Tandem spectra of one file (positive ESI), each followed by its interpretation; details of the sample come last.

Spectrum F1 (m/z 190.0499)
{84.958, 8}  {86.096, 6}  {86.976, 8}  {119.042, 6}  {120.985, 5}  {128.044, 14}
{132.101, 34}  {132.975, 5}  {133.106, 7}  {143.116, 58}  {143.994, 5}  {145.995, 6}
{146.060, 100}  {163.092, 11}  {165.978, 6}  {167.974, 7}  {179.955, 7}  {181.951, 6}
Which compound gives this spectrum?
Ion formula probably C10H8NO3+. A better scan would help confirm this. Some main peaks are unassigned, so the spectrum may be mixed. RT 1.1 min.

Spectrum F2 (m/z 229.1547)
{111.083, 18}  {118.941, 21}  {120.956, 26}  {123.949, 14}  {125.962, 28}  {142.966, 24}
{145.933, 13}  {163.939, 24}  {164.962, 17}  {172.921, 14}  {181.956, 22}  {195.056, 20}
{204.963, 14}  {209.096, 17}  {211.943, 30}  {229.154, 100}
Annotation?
Composition C11H21N2O3+; not identified further. A better scan would help confirm this. Some main peaks are unassigned, so the spectrum may be mixed. RT 1.1 min.

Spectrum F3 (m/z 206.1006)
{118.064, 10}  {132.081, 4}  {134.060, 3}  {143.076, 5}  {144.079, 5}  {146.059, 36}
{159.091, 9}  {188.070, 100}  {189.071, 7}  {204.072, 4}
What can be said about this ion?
Likely Tryptophan, NC(Cc1c[nH]c2ccccc12)C(=O)O (C11H12N2O2, [M+H]+). The selected precursor is its M+1 isotope peak. RT 1.6 min.

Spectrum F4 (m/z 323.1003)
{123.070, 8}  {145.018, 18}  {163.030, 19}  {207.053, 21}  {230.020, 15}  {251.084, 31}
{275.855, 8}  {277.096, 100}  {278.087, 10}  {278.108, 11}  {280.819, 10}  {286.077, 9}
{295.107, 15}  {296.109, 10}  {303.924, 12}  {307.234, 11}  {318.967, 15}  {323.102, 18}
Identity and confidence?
Ion formula probably C16H16N2NaO4+. RT 1.9 min.

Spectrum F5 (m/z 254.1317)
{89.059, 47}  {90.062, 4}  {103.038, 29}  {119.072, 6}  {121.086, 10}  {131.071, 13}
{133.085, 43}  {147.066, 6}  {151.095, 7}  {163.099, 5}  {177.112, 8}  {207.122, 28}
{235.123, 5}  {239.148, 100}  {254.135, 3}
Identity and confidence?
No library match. No formula scored well. RT 1.9 min.

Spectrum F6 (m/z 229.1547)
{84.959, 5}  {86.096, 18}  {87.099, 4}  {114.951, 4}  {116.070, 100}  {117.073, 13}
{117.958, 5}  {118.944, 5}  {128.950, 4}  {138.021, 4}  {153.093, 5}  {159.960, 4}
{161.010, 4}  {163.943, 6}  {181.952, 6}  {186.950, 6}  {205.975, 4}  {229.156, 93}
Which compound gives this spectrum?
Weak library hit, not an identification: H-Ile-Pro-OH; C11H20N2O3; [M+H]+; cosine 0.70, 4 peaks. No formula scored well. Low-mass fragments fit 116.070 C5H10NO2+, 86.096 C5H12N+. RT 2.0 min.

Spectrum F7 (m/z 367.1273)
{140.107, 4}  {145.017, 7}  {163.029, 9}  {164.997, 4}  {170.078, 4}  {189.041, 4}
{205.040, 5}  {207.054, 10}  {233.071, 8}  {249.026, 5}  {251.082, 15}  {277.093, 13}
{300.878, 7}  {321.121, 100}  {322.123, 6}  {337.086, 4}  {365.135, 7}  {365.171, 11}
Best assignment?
Ion formula probably C20H19N2O5+. A better scan would help confirm this. RT 2.2 min.

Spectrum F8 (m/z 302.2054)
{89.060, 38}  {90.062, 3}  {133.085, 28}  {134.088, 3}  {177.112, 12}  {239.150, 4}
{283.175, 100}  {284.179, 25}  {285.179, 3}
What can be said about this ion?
Probably not a sample metabolite as such: magnesium adduct ion, MgC16H31O2Na+. RT 2.2 min.

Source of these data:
Species: Homo sapiens
Acquired on: maXis
Study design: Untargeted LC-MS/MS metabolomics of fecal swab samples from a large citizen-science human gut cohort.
Material: feces
Clinical group: unhealthy (not otherwise specified)
Extract: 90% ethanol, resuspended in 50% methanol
Project: AmericanGut3K dataset
